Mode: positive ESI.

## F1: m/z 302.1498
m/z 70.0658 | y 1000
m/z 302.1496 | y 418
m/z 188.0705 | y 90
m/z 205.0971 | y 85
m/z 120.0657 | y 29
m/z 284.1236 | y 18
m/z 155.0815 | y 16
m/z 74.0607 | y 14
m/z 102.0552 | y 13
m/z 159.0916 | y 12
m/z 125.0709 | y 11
Likely prolyltryptophan, O=C(O)C(Cc1c[nH]c2ccccc12)NC(=O)C1CCCN1 or a close isomer (C16H19N3O3, [M+H]+). Likely class: Carboxylic acids and derivatives. Energy setting: 30.
Structure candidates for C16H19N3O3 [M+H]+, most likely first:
0.75 prolyltryptophan, O=C(O)C(Cc1c[nH]c2ccccc12)NC(=O)C1CCCN1
0.25 other
Annotated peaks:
302.1496 = C16H20N3O3+ (precursor)
205.0971 = C11H13N2O2+ loss of C5H7NO
188.0705 = C11H10NO2+
70.0658 = C4H8N+

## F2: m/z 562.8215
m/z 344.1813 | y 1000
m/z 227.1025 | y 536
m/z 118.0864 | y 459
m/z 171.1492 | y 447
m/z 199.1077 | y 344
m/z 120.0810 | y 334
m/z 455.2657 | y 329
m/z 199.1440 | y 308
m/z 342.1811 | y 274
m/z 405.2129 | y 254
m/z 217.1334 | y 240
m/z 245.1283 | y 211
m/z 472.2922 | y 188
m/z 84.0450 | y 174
Small ions: 171.1492 C9H19N2O+, 120.0810 C8H10N+, 118.0864 C5H12NO2+. No formula scored well. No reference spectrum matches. Energy setting: 30.

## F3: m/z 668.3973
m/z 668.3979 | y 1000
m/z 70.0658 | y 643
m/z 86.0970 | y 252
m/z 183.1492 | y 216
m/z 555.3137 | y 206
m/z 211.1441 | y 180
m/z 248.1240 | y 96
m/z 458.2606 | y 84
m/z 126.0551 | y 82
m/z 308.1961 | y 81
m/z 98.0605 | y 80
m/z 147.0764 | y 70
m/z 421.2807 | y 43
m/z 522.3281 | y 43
[M+H]+ of C31H53N7O9; a weak lead is CCC(C)C(N)C(=O)N1CCCC1C(=O)N1CCCC1C(=O)NC(CC(C)C)C(=O)NC(C(=O)NC(CCC(N)=O)C(=O)O)C(C)O or something close to it. Energy setting: 30.
Structure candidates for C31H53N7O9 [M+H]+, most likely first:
0.20 CCC(C)C(N)C(=O)N1CCCC1C(=O)N1CCCC1C(=O)NC(CC(C)C)C(=O)NC(C(=O)NC(CCC(N)=O)C(=O)O)C(C)O
0.80 other
Annotated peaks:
668.3979 = C31H54N7O9+ (precursor)
555.3137 = C25H43N6O8+
522.3281 = C26H44N5O6+
458.2606 = C20H36N5O7+
248.1240 = C9H18N3O5+
211.1441 = C11H19N2O2+
183.1492 = C10H19N2O+
147.0764 = C5H11N2O3+
126.0551 = C6H8NO2+
98.0605 = C5H8NO+
86.0970 = C5H12N+
70.0658 = C4H8N+

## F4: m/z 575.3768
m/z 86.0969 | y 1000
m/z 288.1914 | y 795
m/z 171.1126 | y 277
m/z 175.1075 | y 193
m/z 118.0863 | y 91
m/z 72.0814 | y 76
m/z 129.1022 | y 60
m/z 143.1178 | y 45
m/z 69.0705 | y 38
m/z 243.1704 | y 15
Likely formula C13H25N3O4 ([2M+H]+, ion C26H51N6O8+). Likely class: Polypeptides. This ion alone may not settle the call. Energy setting: 30.
Annotated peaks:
288.1914 = C13H26N3O4+
175.1075 = C7H15N2O3+
171.1126 = C8H15N2O2+
143.1178 = C7H15N2O+
129.1022 = C6H13N2O+
118.0863 = C5H12NO2+
86.0969 = C5H12N+
72.0814 = C4H10N+

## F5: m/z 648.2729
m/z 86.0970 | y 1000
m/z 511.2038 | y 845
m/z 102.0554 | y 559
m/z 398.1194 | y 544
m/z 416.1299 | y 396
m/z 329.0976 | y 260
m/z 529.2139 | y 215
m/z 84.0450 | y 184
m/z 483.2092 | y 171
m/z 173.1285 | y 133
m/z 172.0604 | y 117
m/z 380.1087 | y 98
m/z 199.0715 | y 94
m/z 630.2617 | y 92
Likely formula C26H41N5O14 ([M+H]+, ion C26H42N5O14+). Energy setting: 30.
Annotated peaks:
630.2617 = C26H40N5O13+ loss of H2O
529.2139 = C22H33N4O11+
483.2092 = C21H31N4O9+
416.1299 = C16H22N3O10+
398.1194 = C16H20N3O9+
380.1087 = C16H18N3O8+
329.0976 = C13H17N2O8+
199.0715 = C8H11N2O4+
173.1285 = C8H17N2O2+
172.0604 = C7H10NO4+
102.0554 = C4H8NO2+
86.0970 = C5H12N+
84.0450 = C4H6NO+

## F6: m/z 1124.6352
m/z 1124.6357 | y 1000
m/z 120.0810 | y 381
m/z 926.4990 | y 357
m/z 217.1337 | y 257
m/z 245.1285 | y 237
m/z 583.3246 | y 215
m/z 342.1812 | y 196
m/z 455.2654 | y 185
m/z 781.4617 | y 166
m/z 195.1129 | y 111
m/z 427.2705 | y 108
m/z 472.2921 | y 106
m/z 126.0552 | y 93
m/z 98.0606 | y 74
Small ions: 126.0552 C6H8NO2+, 120.0810 C8H10N+, 98.0606 C5H8NO+. No formula scored well. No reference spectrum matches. Energy setting: 30.

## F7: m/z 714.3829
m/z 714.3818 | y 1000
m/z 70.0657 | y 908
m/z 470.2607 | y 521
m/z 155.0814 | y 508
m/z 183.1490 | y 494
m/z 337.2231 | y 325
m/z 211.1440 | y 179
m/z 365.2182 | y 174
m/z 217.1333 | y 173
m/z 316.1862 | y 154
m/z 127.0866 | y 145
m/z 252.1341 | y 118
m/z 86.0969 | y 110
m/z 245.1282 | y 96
Small ions: 155.0814 C7H11N2O2+, 127.0866 C6H11N2O+, 86.0969 C5H12N+. No formula scored well. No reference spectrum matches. Energy setting: 30.

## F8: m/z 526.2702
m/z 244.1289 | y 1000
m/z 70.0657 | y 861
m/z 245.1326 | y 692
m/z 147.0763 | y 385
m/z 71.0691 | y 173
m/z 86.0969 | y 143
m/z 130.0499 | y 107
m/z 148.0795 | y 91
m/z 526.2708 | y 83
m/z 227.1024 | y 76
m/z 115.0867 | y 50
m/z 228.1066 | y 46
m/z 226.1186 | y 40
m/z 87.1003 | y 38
Likely formula C23H36N6O8 ([M+H]+, ion C23H37N6O8+). Likely class: Polypeptides. The selected precursor is its M+1 isotope peak. Energy setting: 30.

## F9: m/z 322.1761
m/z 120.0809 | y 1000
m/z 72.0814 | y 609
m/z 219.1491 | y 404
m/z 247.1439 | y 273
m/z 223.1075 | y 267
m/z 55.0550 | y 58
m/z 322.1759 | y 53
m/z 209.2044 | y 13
Likely Phe-Val-Gly, CC(C)C(NC(=O)C(N)Cc1ccccc1)C(=O)NCC(=O)O or a close isomer (C16H23N3O4, [M+H]+). Energy setting: 30.
Structure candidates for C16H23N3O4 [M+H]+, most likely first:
0.70 Phe-Val-Gly, CC(C)C(NC(=O)C(N)Cc1ccccc1)C(=O)NCC(=O)O
0.30 other
Annotated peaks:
322.1759 = C16H24N3O4+ (precursor)
247.1439 = C14H19N2O2+ loss of C2H5NO2
223.1075 = C11H15N2O3+ loss of C5H9NO
219.1491 = C13H19N2O+
120.0809 = C8H10N+
72.0814 = C4H10N+
55.0550 = C4H7+

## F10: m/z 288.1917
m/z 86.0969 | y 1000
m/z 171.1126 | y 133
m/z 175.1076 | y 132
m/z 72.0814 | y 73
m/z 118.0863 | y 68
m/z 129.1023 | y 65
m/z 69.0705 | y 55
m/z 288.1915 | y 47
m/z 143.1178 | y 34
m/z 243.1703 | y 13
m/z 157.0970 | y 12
[M+H]+ of C13H25N3O4; a weak lead is Ile-Gly-Val, CCC(C)C(N)C(=O)NCC(=O)NC(C(=O)O)C(C)C or something close to it. Likely class: Polypeptides. Energy setting: 30.
Structure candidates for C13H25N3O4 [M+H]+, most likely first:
0.57 Ile-Gly-Val, CCC(C)C(N)C(=O)NCC(=O)NC(C(=O)O)C(C)C
0.06 Leu-Gly-Val, CC(C)CC(N)C(=O)NCC(=O)NC(C(=O)O)C(C)C
0.37 other
Annotated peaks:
288.1915 = C13H26N3O4+ (precursor)
175.1076 = C7H15N2O3+
171.1126 = C8H15N2O2+
129.1023 = C6H13N2O+
118.0863 = C5H12NO2+
86.0969 = C5H12N+
72.0814 = C4H10N+
69.0705 = C5H9+

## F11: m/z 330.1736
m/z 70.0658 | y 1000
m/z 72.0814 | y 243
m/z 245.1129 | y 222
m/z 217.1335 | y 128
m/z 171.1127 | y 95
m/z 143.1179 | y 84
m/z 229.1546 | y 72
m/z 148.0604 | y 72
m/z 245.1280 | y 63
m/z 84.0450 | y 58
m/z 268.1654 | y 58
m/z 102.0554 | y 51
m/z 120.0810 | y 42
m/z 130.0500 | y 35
Small ions: 171.1127 C8H15N2O2+, 148.0604 C5H10NO4+, 143.1179 C7H15N2O+, 102.0554 C4H8NO2+. No formula scored well. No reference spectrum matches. Energy setting: 30.

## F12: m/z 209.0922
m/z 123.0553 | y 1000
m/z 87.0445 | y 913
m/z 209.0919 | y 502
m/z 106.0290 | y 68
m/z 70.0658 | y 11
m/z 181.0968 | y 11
[M]+ of C10H13N2O3, probably 4-(3-carbamoylpyridin-1-ium-1-yl)butanoic acid, NC(=O)c1ccc[n+](CCCC(=O)O)c1. Energy setting: 30.
Structure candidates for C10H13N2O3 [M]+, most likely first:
0.72 4-(3-carbamoylpyridin-1-ium-1-yl)butanoic acid, NC(=O)c1ccc[n+](CCCC(=O)O)c1
0.28 other
Annotated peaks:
209.0919 = C10H13N2O3+ (precursor)
123.0553 = C6H7N2O+ loss of C4H6O2
106.0290 = C6H4NO+
87.0445 = C4H7O2+ (*CCCC(=O)O)

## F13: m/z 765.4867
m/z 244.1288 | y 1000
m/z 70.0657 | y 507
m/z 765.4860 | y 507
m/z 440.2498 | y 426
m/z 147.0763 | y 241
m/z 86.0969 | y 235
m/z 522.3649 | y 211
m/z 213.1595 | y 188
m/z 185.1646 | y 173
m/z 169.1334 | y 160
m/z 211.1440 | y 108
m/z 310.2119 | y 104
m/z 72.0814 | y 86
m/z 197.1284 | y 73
Likely formula C37H64N8O9 ([M+H]+, ion C37H65N8O9+). Energy setting: 30.
Annotated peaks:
765.4860 = C37H65N8O9+ (precursor)
440.2498 = C20H34N5O6+
310.2119 = C16H28N3O3+
244.1288 = C10H18N3O4+
213.1595 = C11H21N2O2+
211.1440 = C11H19N2O2+
197.1284 = C10H17N2O2+
185.1646 = C10H21N2O+
169.1334 = C9H17N2O+
147.0763 = C5H11N2O3+
86.0969 = C5H12N+
72.0814 = C4H10N+
70.0657 = C4H8N+

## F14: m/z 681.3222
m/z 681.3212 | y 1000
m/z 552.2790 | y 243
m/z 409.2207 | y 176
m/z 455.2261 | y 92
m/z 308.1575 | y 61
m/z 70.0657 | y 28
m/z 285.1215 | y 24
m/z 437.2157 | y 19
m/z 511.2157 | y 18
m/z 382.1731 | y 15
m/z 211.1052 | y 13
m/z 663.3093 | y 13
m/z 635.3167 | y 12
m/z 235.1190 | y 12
[M+Na]+ of C32H46N6O9; a weak lead is CC(NC(=O)C(N)C(C)C)C(=O)N1CCCC1C(=O)NC(Cc1ccccc1)C(=O)N1CCCC1C(=O)NC(CCC(=O)O)C(=O)O or something close to it. Energy setting: 30.
Structure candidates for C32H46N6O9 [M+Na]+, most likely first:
0.35 CC(NC(=O)C(N)C(C)C)C(=O)N1CCCC1C(=O)NC(Cc1ccccc1)C(=O)N1CCCC1C(=O)NC(CCC(=O)O)C(=O)O
0.65 other
Annotated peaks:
681.3212 = C32H46N6NaO9+ (precursor)
635.3167 = C31H44N6NaO7+ loss of CH2O2
552.2790 = C27H39N5NaO6+
285.1215 = C14H18N2NaO3+
235.1190 = C11H15N4O2+
211.1052 = C8H16N2NaO3+
70.0657 = C4H8N+

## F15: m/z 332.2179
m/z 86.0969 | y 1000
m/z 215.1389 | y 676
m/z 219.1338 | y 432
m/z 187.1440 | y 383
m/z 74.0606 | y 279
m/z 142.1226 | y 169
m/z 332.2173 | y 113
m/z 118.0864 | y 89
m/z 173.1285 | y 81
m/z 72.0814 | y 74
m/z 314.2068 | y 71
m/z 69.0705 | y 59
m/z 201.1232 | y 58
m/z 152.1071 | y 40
[M+H]+ of C15H29N3O5; a weak lead is Ile-Thr-Val, CCC(C)C(N)C(=O)NC(C(=O)NC(C(=O)O)C(C)C)C(C)O or something close to it. Likely class: Polypeptides. Energy setting: 30.
Structure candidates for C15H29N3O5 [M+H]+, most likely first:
0.41 Ile-Thr-Val, CCC(C)C(N)C(=O)NC(C(=O)NC(C(=O)O)C(C)C)C(C)O
0.07 Leu-Thr-Val, CC(C)CC(N)C(=O)NC(C(=O)NC(C(=O)O)C(C)C)C(C)O
0.52 other
Annotated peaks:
332.2173 = C15H30N3O5+ (precursor)
314.2068 = C15H28N3O4+ loss of H2O
219.1338 = C9H19N2O4+
215.1389 = C10H19N2O3+
201.1232 = C9H17N2O3+
187.1440 = C9H19N2O2+
173.1285 = C8H17N2O2+
152.1071 = C9H14NO+
142.1226 = C8H16NO+
118.0864 = C5H12NO2+
86.0969 = C5H12N+
74.0606 = C3H8NO+
72.0814 = C4H10N+
69.0705 = C5H9+

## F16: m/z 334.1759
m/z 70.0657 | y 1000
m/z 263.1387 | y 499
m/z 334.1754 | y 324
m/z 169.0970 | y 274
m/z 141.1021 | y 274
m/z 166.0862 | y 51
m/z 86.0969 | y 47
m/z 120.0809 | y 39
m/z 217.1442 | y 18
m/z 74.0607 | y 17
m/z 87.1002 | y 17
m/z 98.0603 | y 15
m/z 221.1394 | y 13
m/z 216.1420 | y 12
Likely Ala-Pro-Phe, CC(N)C(=O)N1CCCC1C(=O)NC(Cc1ccccc1)C(=O)O or a close isomer (C17H23N3O4, [M+H]+). Energy setting: 30.
Structure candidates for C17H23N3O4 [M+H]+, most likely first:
0.75 Ala-Pro-Phe, CC(N)C(=O)N1CCCC1C(=O)NC(Cc1ccccc1)C(=O)O
0.25 other
Annotated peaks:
334.1754 = C17H24N3O4+ (precursor)
263.1387 = C14H19N2O3+ loss of C3H5NO
169.0970 = C8H13N2O2+
166.0862 = C9H12NO2+
141.1021 = C7H13N2O+
86.0969 = C5H12N+
70.0657 = C4H8N+

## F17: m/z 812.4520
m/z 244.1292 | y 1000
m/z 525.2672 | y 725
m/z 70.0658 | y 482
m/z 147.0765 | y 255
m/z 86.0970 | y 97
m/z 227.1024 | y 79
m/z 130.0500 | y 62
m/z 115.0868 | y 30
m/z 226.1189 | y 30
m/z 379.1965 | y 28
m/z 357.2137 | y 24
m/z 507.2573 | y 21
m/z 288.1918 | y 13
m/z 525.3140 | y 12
Small ions: 147.0765 C5H11N2O3+, 130.0500 C5H8NO3+. No formula scored well. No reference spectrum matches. Energy setting: 30.

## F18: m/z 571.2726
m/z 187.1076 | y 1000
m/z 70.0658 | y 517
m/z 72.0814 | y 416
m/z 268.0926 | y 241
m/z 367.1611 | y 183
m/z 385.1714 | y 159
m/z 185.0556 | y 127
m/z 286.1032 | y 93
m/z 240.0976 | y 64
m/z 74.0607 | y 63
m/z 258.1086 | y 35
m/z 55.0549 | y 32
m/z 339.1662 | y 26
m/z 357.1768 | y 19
Tentative composition C24H39N6O10+. Energy setting: 30.
Annotated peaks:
385.1714 = C16H25N4O7+
286.1032 = C11H16N3O6+
268.0926 = C11H14N3O5+
240.0976 = C10H14N3O4+
187.1076 = C8H15N2O3+
185.0556 = C7H9N2O4+
74.0607 = C3H8NO+
72.0814 = C4H10N+
70.0658 = C4H8N+

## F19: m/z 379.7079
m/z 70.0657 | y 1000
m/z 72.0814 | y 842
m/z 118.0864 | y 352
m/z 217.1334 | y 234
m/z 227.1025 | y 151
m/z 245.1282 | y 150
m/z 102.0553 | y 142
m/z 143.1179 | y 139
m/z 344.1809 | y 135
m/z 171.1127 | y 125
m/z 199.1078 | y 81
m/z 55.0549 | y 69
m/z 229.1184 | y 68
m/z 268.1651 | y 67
Small ions: 171.1127 C8H15N2O2+, 143.1179 C7H15N2O+, 118.0864 C5H12NO2+, 102.0553 C4H8NO2+. No formula scored well. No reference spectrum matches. Energy setting: 30.

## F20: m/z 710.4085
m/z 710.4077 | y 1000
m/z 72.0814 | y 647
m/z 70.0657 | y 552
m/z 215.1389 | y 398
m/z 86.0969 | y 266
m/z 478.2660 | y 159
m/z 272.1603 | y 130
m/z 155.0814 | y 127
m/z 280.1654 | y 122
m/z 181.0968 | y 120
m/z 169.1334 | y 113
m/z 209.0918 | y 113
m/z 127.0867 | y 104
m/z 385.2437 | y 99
Likely CC(C)CC(NC(=O)C(NC(=O)C1CCCN1C(=O)C(N)CCC(=O)O)C(C)C)C(=O)NCC(=O)N1CCCC1C(=O)NC(C(=O)O)C(C)C or a close isomer (C33H55N7O10, [M+H]+). Energy setting: 30.
Structure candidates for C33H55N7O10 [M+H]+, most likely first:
0.74 CC(C)CC(NC(=O)C(NC(=O)C1CCCN1C(=O)C(N)CCC(=O)O)C(C)C)C(=O)NCC(=O)N1CCCC1C(=O)NC(C(=O)O)C(C)C
0.26 other
Annotated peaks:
710.4077 = C33H56N7O10+ (precursor)
280.1654 = C14H22N3O3+
272.1603 = C12H22N3O4+
215.1389 = C10H19N2O3+
209.0918 = C10H13N2O3+
181.0968 = C9H13N2O2+
169.1334 = C9H17N2O+
155.0814 = C7H11N2O2+
127.0867 = C6H11N2O+
86.0969 = C5H12N+
72.0814 = C4H10N+
70.0657 = C4H8N+

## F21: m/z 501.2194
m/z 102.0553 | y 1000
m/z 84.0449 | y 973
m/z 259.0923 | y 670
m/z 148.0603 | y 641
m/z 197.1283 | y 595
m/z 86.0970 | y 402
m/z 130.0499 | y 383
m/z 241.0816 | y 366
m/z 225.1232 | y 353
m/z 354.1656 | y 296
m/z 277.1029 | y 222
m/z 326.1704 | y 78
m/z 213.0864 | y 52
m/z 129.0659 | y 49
Likely formula C21H32N4O10 ([M+H]+, ion C21H33N4O10+). Energy setting: 30.
Structure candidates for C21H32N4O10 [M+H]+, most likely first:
0.13 CC(C)CC(NC(=O)C1CCC(=O)N1)C(=O)NC(CCC(=O)O)C(=O)NC(CCC(=O)O)C(=O)O (in silico)
0.05 CCC(C)C(NC(=O)C1CCC(=O)N1)C(=O)NC(CCC(=O)O)C(=O)NC(CCC(=O)O)C(=O)O (in silico)
0.82 other
Annotated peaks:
354.1656 = C16H24N3O6+
326.1704 = C15H24N3O5+
277.1029 = C10H17N2O7+
259.0923 = C10H15N2O6+
241.0816 = C10H13N2O5+
225.1232 = C11H17N2O3+
213.0864 = C9H13N2O4+
197.1283 = C10H17N2O2+
148.0603 = C5H10NO4+
130.0499 = C5H8NO3+
129.0659 = C5H9N2O2+
102.0553 = C4H8NO2+
86.0970 = C5H12N+
84.0449 = C4H6NO+

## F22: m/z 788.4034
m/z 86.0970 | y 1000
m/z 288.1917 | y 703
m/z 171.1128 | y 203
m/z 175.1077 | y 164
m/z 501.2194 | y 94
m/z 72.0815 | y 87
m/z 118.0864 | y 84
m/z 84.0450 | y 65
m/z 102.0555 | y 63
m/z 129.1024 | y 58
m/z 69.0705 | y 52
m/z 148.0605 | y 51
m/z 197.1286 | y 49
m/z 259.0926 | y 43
Small ions: 171.1128 C8H15N2O2+, 148.0605 C5H10NO4+, 129.1024 C6H13N2O+, 118.0864 C5H12NO2+, 102.0555 C4H8NO2+. No formula scored well. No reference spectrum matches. Energy setting: 30.

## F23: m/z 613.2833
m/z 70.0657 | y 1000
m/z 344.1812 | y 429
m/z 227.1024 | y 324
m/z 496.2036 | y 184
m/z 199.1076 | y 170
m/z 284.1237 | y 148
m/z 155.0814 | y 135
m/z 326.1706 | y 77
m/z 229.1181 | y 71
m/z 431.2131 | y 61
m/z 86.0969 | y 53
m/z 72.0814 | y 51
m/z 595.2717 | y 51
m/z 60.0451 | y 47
Tentative composition C26H41N6O11+. Energy setting: 30.
Annotated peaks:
595.2717 = C26H39N6O10+ loss of H2O
496.2036 = C21H30N5O9+
431.2131 = C18H31N4O8+
344.1812 = C15H26N3O6+
326.1706 = C15H24N3O5+
284.1237 = C12H18N3O5+
229.1181 = C10H17N2O4+
227.1024 = C10H15N2O4+
199.1076 = C9H15N2O3+
155.0814 = C7H11N2O2+
86.0969 = C5H12N+
72.0814 = C4H10N+
70.0657 = C4H8N+
60.0451 = C2H6NO+

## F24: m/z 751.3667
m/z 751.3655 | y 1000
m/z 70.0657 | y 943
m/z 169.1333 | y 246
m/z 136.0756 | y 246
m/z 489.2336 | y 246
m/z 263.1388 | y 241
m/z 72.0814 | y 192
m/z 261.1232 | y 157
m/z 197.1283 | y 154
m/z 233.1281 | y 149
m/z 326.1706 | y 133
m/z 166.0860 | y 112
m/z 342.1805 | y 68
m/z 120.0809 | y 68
[M+H]+ of C38H50N6O10; a weak lead is CC(C)C(NC(=O)C1CCCN1C(=O)C(N)Cc1ccc(O)cc1)C(=O)NC(CCC(=O)O)C(=O)N1CCCC1C(=O)NC(Cc1ccccc1)C(=O)O or something close to it. Energy setting: 30.
Structure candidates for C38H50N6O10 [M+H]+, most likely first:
0.63 CC(C)C(NC(=O)C1CCCN1C(=O)C(N)Cc1ccc(O)cc1)C(=O)NC(CCC(=O)O)C(=O)N1CCCC1C(=O)NC(Cc1ccccc1)C(=O)O
0.37 other
Annotated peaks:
751.3655 = C38H51N6O10+ (precursor)
489.2336 = C24H33N4O7+
326.1706 = C15H24N3O5+
263.1388 = C14H19N2O3+
261.1232 = C14H17N2O3+
233.1281 = C13H17N2O2+
197.1283 = C10H17N2O2+
169.1333 = C9H17N2O+
166.0860 = C9H12NO2+
136.0756 = C8H10NO+
120.0809 = C8H10N+
72.0814 = C4H10N+
70.0657 = C4H8N+

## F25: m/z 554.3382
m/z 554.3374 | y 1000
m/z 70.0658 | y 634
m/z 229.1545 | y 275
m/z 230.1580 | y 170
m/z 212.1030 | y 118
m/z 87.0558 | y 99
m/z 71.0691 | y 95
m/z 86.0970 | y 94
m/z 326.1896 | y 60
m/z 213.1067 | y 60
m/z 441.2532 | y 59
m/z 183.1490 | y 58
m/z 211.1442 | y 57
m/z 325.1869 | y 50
Likely formula C26H44N6O7 ([M+H]+, ion C26H45N6O7+). The selected precursor is its M+1 isotope peak. Energy setting: 30.

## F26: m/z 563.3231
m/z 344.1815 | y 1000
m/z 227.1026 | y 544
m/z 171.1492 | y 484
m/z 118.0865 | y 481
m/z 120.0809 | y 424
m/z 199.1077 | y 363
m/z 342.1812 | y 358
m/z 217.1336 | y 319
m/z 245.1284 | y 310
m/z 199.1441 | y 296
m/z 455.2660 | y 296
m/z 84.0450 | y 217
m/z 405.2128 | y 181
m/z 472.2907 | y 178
Small ions: 171.1492 C9H19N2O+, 120.0809 C8H10N+, 118.0865 C5H12NO2+. No formula scored well. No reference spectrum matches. Energy setting: 30.

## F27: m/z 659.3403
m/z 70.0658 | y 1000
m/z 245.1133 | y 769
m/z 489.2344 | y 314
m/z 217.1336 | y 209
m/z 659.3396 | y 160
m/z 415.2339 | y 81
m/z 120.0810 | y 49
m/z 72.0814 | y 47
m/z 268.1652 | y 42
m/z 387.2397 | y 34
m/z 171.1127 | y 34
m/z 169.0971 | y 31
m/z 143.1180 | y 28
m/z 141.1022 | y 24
Likely CC(NC(=O)C(N)C(C)C)C(=O)N1CCCC1C(=O)NC(Cc1ccccc1)C(=O)N1CCCC1C(=O)NC(CCC(=O)O)C(=O)O or a close isomer (C32H46N6O9, [M+H]+). Likely class: Carboxylic acids and derivatives. Energy setting: 30.
Structure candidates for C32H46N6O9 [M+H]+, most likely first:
0.74 CC(NC(=O)C(N)C(C)C)C(=O)N1CCCC1C(=O)NC(Cc1ccccc1)C(=O)N1CCCC1C(=O)NC(CCC(=O)O)C(=O)O
0.26 other
Annotated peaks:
659.3396 = C32H47N6O9+ (precursor)
489.2344 = C24H33N4O7+
268.1652 = C13H22N3O3+
245.1133 = C10H17N2O5+
217.1336 = C13H17N2O+
120.0810 = C8H10N+
72.0814 = C4H10N+
70.0658 = C4H8N+

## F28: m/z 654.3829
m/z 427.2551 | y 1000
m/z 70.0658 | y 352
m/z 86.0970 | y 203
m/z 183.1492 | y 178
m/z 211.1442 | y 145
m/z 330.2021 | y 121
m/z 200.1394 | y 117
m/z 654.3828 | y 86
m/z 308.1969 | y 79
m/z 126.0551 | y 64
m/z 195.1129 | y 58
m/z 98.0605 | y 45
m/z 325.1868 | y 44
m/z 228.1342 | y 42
[M+H]+ of C30H51N7O9; a weak lead is CCC(C)C(NC(=O)C(N)CC(N)=O)C(=O)N1CCCC1C(=O)N1CCCC1C(=O)NC(CC(C)C)C(=O)NC(C(=O)O)C(C)O or something close to it. Energy setting: 30.
Structure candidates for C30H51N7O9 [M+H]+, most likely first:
0.52 CCC(C)C(NC(=O)C(N)CC(N)=O)C(=O)N1CCCC1C(=O)N1CCCC1C(=O)NC(CC(C)C)C(=O)NC(C(=O)O)C(C)O
0.06 CC(C)CC(NC(=O)C1CCCN1C(=O)C1CCCN1C(=O)C(CC(C)C)NC(=O)C(N)CC(N)=O)C(=O)NC(C(=O)O)C(C)O
0.03 CCC(C)C(NC(=O)C1CCCN1C(=O)C1CCCN1C(=O)C(NC(=O)C(N)CC(N)=O)C(C)CC)C(=O)NC(C(=O)O)C(C)O (in silico)
0.39 other
Annotated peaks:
654.3828 = C30H52N7O9+ (precursor)
427.2551 = C20H35N4O6+
330.2021 = C15H28N3O5+
308.1969 = C16H26N3O3+
228.1342 = C10H18N3O3+
211.1442 = C11H19N2O2+
200.1394 = C9H18N3O2+
195.1129 = C10H15N2O2+
183.1492 = C10H19N2O+
126.0551 = C6H8NO2+
98.0605 = C5H8NO+
86.0970 = C5H12N+
70.0658 = C4H8N+

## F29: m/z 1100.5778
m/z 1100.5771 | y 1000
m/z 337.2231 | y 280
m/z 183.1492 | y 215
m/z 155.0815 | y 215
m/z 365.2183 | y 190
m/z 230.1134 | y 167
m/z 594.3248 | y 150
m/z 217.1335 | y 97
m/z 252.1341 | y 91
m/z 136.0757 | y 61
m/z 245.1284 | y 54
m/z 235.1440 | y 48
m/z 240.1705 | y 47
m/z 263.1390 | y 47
[M+H]+ of C55H77N11O13; a weak lead is CCC(C)C(NC(=O)C1CCCN1C(=O)CNC(=O)C1CCCN1C(=O)C(Cc1ccccc1)NC(=O)C1CCCN1C(=O)C(Cc1ccc(O)cc1)NC(=O)C(N)C(C)C)C(=O)N1CCCC1C(=O)NC(CC(N)=O)C(=O)O or something close to it. Likely class: Carboxylic acids and derivatives. Energy setting: 30.
Structure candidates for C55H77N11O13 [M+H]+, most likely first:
0.20 CCC(C)C(NC(=O)C1CCCN1C(=O)CNC(=O)C1CCCN1C(=O)C(Cc1ccccc1)NC(=O)C1CCCN1C(=O)C(Cc1ccc(O)cc1)NC(=O)C(N)C(C)C)C(=O)N1CCCC1C(=O)NC(CC(N)=O)C(=O)O
0.80 other
Annotated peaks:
1100.5771 = C55H78N11O13+ (precursor)
263.1390 = C14H19N2O3+
252.1341 = C12H18N3O3+
245.1284 = C14H17N2O2+
240.1705 = C12H22N3O2+
235.1440 = C13H19N2O2+
230.1134 = C9H16N3O4+
217.1335 = C13H17N2O+
183.1492 = C10H19N2O+
155.0815 = C7H11N2O2+
136.0757 = C8H10NO+
